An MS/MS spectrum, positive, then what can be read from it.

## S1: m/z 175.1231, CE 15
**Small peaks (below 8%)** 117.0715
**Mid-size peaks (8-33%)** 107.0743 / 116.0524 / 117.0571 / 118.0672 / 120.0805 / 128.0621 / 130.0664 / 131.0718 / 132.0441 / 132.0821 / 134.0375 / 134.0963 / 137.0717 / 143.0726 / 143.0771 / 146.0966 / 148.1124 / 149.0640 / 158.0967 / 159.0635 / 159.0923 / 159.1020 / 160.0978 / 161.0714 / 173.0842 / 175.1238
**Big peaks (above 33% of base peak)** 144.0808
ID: Tentative composition C11H15N2+. Estimated probability 0.82. RT = 117 s.
Peak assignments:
  175.1238: C11H15N2+ precursor
  159.0923: C10H11N2+ (CH4 lost)
  158.0967: C11H12N+ (NH3 lost)
  148.1124: C10H14N+ (HCN lost)
  146.0966: C10H12N+ (CH3N lost)
  144.0808: C10H10N+ (CH5N lost)
  134.0963: C9H12N+ (C2H3N lost)
  132.0821: C9H10N+ (C2H5N lost)
  130.0664: C9H8N+ (C2H7N lost)
  120.0805: C8H10N+ (C3H5N lost)
Structure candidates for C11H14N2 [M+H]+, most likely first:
  3a-methyl-2,3,4,8b-tetrahydro-1H-pyrrolo[2,3-b]indole, CC12NCCC1c1ccccc1N2: 13%
  none of these: 87%

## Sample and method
Instrument: Waters SYNAPT G2-S
